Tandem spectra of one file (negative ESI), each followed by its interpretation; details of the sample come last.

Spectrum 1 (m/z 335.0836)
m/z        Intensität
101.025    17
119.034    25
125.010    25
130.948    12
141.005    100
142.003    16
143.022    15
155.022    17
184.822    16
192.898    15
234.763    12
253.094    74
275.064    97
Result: Candidate ion formulas, none certain: C10H15N4O9- (73% of fragment height). The spectrum may be mixed. RT = 0.6 min

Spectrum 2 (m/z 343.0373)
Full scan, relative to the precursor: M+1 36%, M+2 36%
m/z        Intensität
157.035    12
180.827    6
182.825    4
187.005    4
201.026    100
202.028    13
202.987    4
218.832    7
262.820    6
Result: Unassigned. RT = 0.6 min

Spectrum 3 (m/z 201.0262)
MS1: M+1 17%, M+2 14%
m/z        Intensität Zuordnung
113.046    47
157.037    100        C4H5N4O3- (CO2 lost)
Result: Best ion formula, uncertain: C5H5N4O5-. A better scan would help confirm this. RT = 0.7 min

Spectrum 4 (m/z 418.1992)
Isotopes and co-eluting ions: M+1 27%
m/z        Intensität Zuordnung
163.087    100        C9H11N2O-
294.903    40
418.201    100        precursor
Result: Best ion formula, uncertain: C22H24N7O2-. A better scan would help confirm this. RT = 5.3 min

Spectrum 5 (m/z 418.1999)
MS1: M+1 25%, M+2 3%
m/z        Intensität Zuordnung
148.089    8          C8H10N3-
163.087    58         C9H11N2O-
188.084    9
190.099    100        C10H12N3O-
191.102    26
199.097    18
201.114    20
202.115    13
218.089    13
241.112    8
252.089    21         C13H10N5O-
347.165    8
377.187    9
418.201    100        precursor
Result: C22H24N7O2-; most likely C22H25N7O2 as [M-H]-. No structure assigned. RT = 5.4 min

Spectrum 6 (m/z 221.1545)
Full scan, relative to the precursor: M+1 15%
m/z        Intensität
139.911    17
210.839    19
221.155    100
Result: Composition C14H21O2-; not identified further. Possibly formed in the source. RT = 5.5 min

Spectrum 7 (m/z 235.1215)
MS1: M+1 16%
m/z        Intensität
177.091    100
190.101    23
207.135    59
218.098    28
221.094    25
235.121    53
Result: Best ion formula, uncertain: C11H15N4O2-. A better scan would help confirm this. RT = 6.3 min

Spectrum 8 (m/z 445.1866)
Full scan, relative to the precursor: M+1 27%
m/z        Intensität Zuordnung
187.008    100
299.149    100        C15H23O6-
329.213    98         C21H29O3-
Result: Best ion formula, uncertain: C24H29O8-. RT = 6.6 min

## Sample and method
Species: Asparagopsis taxiformis
MS platform: Bruker timsTOF
Preparation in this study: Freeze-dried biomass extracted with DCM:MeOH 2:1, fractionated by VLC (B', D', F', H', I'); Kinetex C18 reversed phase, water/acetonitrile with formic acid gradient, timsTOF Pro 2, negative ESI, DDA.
This injection: time: Summer; material: gametophyte thalli; sampling year: 2021; sample source: sample
Data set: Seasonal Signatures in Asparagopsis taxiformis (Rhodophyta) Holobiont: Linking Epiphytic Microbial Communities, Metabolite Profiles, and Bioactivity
